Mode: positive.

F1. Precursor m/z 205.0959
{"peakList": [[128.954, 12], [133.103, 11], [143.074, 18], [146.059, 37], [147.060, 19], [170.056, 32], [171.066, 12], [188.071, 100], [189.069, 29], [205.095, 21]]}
Ion C11H13N2O2+, likely [M+H]+ of C11H12N2O2; structure open. It comes off at 0.8 min.

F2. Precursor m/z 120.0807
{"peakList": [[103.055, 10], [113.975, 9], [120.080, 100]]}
Ion formula C8H10N+; adduct and structure open. A better scan would help confirm this. It comes off at 0.8 min.

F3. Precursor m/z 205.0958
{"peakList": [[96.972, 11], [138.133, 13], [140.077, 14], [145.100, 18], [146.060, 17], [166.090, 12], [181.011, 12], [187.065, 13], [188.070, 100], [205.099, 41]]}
Ion C11H13N2O2+, likely [M+H]+ of C11H12N2O2; structure open. It comes off at 0.8 min.

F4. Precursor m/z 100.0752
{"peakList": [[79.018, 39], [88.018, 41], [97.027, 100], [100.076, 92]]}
Best ion formula, uncertain: C5H10NO+. This ion alone may not settle the call. Much of the strong signal is not assigned to this ion. It comes off at 0.8 min.

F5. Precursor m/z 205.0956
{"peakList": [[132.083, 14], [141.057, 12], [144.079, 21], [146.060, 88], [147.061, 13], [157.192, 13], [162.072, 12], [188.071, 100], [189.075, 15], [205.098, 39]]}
Ion C11H13N2O2+, likely [M+H]+ of C11H12N2O2; structure open. Confidence 0.90. It comes off at 0.9 min.
Candidates for C11H12N2O2 [M+H]+, with the chance of each: Tryptophan, NC(Cc1c[nH]c2ccccc12)C(=O)O (0.09); 2-(1H-indol-3-ylmethylamino)acetic acid, O=C(O)CNCc1c[nH]c2ccccc12 (0.05); something else (0.86)
Peak formulas, by exact mass: m/z 205.098 C11H13N2O2+ (precursor); m/z 188.071 C11H10NO2+; m/z 146.060 C9H8NO+; m/z 144.079 C10H10N+; m/z 141.057 C10H7N+•

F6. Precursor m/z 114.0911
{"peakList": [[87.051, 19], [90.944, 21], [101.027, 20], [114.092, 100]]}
Ion formula C6H12NO+; adduct and structure open. It comes off at 0.9 min.

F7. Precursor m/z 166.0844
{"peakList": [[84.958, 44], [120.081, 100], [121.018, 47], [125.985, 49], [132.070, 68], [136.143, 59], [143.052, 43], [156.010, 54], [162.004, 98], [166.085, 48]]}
Best ion formula, uncertain: C9H12NO2+. A better scan would help confirm this. Much of the strong signal is not assigned to this ion. It comes off at 0.9 min.

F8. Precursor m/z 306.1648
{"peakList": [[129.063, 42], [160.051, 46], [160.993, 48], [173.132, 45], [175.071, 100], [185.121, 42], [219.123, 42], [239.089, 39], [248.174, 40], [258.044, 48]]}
Low-mass fragments fit 173.132 C13H17+. It comes off at 0.9 min.

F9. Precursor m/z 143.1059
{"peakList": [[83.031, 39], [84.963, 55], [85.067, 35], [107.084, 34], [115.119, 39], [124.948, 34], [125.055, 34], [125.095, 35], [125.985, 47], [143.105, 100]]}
Best ion formula, uncertain: C8H15O2+. Much of the strong signal is not assigned to this ion. It comes off at 1.1 min.

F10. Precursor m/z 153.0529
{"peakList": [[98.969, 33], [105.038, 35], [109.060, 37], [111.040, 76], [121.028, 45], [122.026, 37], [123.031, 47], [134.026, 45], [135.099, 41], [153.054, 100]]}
Best ion formula, uncertain: C8H9O3+. A better scan would help confirm this. Much of the strong signal is not assigned to this ion. It comes off at 1.1 min.

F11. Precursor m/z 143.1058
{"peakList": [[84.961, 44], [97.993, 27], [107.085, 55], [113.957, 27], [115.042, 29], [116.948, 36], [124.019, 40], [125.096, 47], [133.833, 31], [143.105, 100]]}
Ion C8H15O2+, likely [M+H]+ of C8H14O2; structure open. Much of the strong signal is not assigned to this ion. It comes off at 1.2 min.

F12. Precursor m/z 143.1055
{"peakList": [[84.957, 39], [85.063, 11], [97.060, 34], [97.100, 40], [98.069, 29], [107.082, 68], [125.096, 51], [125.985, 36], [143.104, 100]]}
Precursor loses H2O to 125.096, CH2O2 to 97.100. Low-mass fragments fit 97.100 C7H13+. It comes off at 1.3 min.

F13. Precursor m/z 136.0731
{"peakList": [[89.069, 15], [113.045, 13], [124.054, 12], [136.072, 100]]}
Best ion formula, uncertain: C6H11NNaO+. A better scan would help confirm this. It comes off at 1.3 min.

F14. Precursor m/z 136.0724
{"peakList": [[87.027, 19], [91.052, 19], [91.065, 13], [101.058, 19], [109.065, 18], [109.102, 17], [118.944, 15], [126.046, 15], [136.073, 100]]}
Best ion formula, uncertain: C6H11NNaO+. A better scan would help confirm this. It comes off at 1.4 min.

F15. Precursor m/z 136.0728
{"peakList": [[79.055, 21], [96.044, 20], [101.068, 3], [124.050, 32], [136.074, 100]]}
Best ion formula, uncertain: C6H11NNaO+. A better scan would help confirm this. It comes off at 1.4 min.

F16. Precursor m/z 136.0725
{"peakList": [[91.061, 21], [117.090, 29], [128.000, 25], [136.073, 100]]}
Best ion formula, uncertain: C6H11NNaO+. A better scan would help confirm this. It comes off at 1.4 min.

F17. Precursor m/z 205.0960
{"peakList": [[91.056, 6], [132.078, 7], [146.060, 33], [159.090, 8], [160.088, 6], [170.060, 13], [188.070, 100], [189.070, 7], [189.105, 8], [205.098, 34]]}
Ion C11H13N2O2+, likely [M+H]+ of C11H12N2O2; structure open. Confidence 0.90. It comes off at 1.4 min.
Candidates for C11H12N2O2 [M+H]+, with the chance of each: Tryptophan, NC(Cc1c[nH]c2ccccc12)C(=O)O (0.24); 2-(1H-indol-3-ylmethylamino)acetic acid, O=C(O)CNCc1c[nH]c2ccccc12 (0.04); something else (0.72)
Peak formulas, by exact mass: m/z 205.098 C11H13N2O2+ (precursor); m/z 188.070 C11H10NO2+; m/z 170.060 C11H8NO+; m/z 159.090 C10H11N2+; m/z 146.060 C9H8NO+

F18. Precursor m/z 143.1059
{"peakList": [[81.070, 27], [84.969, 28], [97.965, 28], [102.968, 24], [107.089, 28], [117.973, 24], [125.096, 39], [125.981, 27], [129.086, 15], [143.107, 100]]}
Ion C8H15O2+, likely [M+H]+ of C8H14O2; structure open. It comes off at 1.4 min.

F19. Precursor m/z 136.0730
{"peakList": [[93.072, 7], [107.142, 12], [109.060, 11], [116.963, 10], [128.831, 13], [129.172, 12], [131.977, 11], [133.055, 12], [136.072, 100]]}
Best ion formula, uncertain: C6H11NNaO+. A better scan would help confirm this. It comes off at 1.5 min.

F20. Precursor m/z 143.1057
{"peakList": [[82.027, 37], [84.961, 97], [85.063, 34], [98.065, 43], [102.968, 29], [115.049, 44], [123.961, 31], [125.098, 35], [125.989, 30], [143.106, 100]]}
Ion C8H15O2+, likely [M+H]+ of C8H14O2; structure open. Much of the strong signal is not assigned to this ion. It comes off at 1.5 min.

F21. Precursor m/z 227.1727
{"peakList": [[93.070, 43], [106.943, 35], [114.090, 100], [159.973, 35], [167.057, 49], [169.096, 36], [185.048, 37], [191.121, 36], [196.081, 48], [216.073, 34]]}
Possibly a dimer of the ion at 114.090. It comes off at 1.6 min.

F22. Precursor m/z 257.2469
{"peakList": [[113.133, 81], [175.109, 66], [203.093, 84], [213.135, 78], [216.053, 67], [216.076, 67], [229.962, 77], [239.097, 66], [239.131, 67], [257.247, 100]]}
Best ion formula, uncertain: C16H33O2+. Much of the strong signal is not assigned to this ion. It comes off at 1.6 min.

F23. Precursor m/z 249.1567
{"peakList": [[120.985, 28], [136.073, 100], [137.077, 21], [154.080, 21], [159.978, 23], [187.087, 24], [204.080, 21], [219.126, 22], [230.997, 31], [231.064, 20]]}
Best ion formula, uncertain: C12H22N2NaO2+. This ion alone may not settle the call. Much of the strong signal is not assigned to this ion. It comes off at 1.6 min.

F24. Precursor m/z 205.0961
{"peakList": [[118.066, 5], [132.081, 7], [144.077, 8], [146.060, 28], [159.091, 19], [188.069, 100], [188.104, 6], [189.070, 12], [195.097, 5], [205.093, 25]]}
Best ion formula, uncertain: C11H13N2O2+. This ion alone may not settle the call. Confidence 0.72. It comes off at 1.6 min.
Peak formulas, by exact mass: m/z 188.069 C11H10NO2+; m/z 159.091 C10H11N2+; m/z 146.060 C9H8NO+; m/z 132.081 C9H10N+

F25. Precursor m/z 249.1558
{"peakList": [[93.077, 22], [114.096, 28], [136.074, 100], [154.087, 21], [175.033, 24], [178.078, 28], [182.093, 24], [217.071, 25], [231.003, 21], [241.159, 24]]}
Best ion formula, uncertain: C12H22N2NaO2+. This ion alone may not settle the call. Much of the strong signal is not assigned to this ion. It comes off at 1.6 min.

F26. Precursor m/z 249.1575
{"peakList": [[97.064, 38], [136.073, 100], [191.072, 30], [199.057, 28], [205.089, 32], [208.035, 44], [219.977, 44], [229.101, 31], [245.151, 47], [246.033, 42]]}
Best ion formula, uncertain: C12H22N2NaO2+. This ion alone may not settle the call. Much of the strong signal is not assigned to this ion. It comes off at 1.7 min.

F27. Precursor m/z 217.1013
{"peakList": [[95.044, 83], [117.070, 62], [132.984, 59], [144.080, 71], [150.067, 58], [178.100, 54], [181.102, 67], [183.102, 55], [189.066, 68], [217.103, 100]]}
Unassigned. It comes off at 1.9 min.

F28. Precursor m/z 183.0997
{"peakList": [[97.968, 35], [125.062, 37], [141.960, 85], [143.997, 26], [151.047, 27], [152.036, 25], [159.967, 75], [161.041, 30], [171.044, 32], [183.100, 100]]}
Best ion formula, uncertain: C10H15O3+. A better scan would help confirm this. Much of the strong signal is not assigned to this ion. It comes off at 1.9 min.

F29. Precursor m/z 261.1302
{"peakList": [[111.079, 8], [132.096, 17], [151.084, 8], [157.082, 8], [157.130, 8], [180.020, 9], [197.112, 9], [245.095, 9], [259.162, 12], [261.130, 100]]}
Best ion formula, uncertain: C10H22NaO6+. This ion alone may not settle the call. It comes off at 2.0 min.

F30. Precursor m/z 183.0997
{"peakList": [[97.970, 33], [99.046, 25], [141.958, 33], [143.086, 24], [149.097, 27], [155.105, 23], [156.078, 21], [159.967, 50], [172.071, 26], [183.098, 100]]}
Precursor loses CO to 155.105. It comes off at 2.0 min.

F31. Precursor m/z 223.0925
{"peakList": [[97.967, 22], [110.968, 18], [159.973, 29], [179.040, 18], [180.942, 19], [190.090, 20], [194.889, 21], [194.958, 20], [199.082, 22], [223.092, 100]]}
Best ion formula, uncertain: C10H16NaO4+. This ion alone may not settle the call. Much of the strong signal is not assigned to this ion. It comes off at 2.0 min.

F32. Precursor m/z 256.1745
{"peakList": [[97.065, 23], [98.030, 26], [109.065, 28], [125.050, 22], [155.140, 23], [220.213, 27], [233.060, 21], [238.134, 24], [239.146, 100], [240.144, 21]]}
Ion formula C10H26NO6+; adduct and structure open. A better scan would help confirm this. Much of the strong signal is not assigned to this ion. It comes off at 2.0 min.

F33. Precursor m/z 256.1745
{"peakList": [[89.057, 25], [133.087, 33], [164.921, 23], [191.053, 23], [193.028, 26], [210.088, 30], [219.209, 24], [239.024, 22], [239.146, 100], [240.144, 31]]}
Ion formula C10H26NO6+; adduct and structure open. A better scan would help confirm this. Much of the strong signal is not assigned to this ion. It comes off at 2.1 min.

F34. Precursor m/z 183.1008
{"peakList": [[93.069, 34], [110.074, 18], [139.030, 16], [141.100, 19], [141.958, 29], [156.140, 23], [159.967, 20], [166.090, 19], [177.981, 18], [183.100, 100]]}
Ion C10H15O3+, likely [M+H]+ of C10H14O3; structure open. Much of the strong signal is not assigned to this ion. It comes off at 2.1 min.

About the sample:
Sample origin: Homo sapiens
Acquired on: maXis
Study design: Forensic study of skin chemistry from swabs of volunteers' hands (fingers and palm) and of their personal objects such as phones, keys and wallets. Samples come from many healthy volunteers, analysed by LC-MS/MS.
Sample metadata: material: skin swab, middle finger; method: C18 reverse phase, ESI positive, maXis Impact HD; clinical group: healthy; extract: ethanol-water (1:1)
Study: Forensic study, swabs of hands and objects, 80 volunteers.
